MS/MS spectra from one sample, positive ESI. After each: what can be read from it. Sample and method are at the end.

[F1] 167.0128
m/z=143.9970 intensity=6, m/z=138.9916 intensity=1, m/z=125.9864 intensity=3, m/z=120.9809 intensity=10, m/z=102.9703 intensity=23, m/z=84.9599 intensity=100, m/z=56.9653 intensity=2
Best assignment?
Reads as inorganic or metal-containing ion. Estimated probability 0.80. It comes off at 0.6 min.

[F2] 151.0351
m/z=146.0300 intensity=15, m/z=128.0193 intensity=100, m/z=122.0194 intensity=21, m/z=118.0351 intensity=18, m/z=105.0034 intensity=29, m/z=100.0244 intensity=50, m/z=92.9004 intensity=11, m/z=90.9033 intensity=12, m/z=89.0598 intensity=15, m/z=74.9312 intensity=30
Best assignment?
Probably not a sample metabolite as such: magnesium adduct ion, MgC5H7N2O2+. Estimated probability 0.69. It comes off at 0.6 min.

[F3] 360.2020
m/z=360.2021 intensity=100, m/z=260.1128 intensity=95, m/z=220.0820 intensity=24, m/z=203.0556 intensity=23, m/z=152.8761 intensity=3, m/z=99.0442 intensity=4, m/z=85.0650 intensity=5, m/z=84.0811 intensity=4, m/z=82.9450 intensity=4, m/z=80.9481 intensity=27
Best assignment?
C17H30NO7+; most likely C17H29NO7 as [M+H]+. No structure assigned. A better scan would help confirm this. Estimated probability 0.85. It comes off at 0.6 min.
Assigned peaks: 85.0650 C5H9O+ | 99.0442 C5H7O2+ | 203.0556 C8H11O6+ loss of C9H19NO | 220.0820 C8H14NO6+ loss of C9H16O | 260.1128 C11H18NO6+ loss of C6H12O | 360.2021 C17H30NO7+ (precursor)
Candidates for C17H29NO7 [M+H]+, with the chance of each: CC1(C)CC(OC(=O)CC(CC(=O)O)C(=O)O)CC(C)(C)N1CCO (in silico) 11% | something else 89%

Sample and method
Source given for the study: environmental samples
MS platform: Q Exactive
Preparation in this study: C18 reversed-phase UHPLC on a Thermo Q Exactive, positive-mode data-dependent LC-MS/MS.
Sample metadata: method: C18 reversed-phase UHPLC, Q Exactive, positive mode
Dataset: EMP 500 Metabolomics
Accession: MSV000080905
